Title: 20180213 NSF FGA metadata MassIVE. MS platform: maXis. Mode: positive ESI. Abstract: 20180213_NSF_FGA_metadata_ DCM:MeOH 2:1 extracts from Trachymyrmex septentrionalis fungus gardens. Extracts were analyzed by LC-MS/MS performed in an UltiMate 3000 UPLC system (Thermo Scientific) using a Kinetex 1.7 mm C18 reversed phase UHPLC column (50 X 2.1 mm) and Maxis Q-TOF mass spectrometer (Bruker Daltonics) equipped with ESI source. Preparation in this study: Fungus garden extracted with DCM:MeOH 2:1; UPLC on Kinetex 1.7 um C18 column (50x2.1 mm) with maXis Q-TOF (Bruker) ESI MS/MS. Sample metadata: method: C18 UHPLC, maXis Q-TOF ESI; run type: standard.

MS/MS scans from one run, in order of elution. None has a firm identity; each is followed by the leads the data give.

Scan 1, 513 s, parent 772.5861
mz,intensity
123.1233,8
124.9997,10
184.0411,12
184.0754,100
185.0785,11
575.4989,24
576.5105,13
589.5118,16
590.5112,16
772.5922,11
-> Best ion formula, uncertain: C43H83NO8P+. (p = 0.89).
Peaks: 124.9997 C2H6O4P+ | 184.0754 C12H10NO+ | 575.4989 C37H67O4+ | 590.5112 C37H68NO4+ | 772.5922 C43H83NO8P+ (precursor)

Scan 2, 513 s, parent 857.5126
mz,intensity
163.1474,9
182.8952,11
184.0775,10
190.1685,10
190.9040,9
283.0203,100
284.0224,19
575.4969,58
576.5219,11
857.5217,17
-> Likely the lipid PI 34:2 (C43H79O13P, [M+Na]+). (p = 0.74).
Peaks: 163.1474 C12H19+ | 857.5217 C43H79NaO13P+ (precursor)

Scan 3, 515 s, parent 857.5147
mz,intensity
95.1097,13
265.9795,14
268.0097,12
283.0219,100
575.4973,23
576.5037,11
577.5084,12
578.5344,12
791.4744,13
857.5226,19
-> Likely the lipid PI 34:2 (C43H79O13P, [M+Na]+). (p = 0.74).
Peaks: 791.4744 C40H72O13P+ (loss of C3H7Na) | 857.5226 C43H79NaO13P+ (precursor)

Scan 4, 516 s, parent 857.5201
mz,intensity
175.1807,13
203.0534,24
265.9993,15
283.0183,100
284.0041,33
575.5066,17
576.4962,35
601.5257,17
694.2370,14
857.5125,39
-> Tentatively the lipid PI 34:2 (C43H79O13P, [M+Na]+). A better scan would help confirm this. (p = 0.69).
Peaks: 575.5066 C37H67O4+ | 857.5125 C43H79NaO13P+ (precursor)

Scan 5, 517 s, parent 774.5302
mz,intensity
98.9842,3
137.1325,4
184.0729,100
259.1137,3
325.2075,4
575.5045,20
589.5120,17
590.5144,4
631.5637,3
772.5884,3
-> Likely the lipid PS 35:2 (C41H76NO10P, [M+H]+). (p = 0.78).
Peaks: 137.1325 C10H17+ | 184.0729 C5H15NO4P+ | 575.5045 C37H67O4+

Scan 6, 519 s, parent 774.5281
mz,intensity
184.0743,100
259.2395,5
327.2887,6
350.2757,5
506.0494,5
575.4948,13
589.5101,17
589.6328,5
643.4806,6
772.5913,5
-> Likely the lipid PS 35:2 (C41H76NO10P, [M+H]+). (p = 0.74).
Peaks: 259.2395 C19H31+ | 327.2887 C20H39O3+

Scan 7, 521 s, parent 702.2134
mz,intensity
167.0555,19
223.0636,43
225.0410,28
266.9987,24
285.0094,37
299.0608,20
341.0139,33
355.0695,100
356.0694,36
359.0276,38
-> Reads as siloxane background ion. (p = 0.95)

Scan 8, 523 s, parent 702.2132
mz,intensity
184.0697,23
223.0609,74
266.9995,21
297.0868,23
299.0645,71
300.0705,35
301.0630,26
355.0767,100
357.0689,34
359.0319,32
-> Reads as siloxane background ion. A better scan would help confirm this. (p = 0.93)
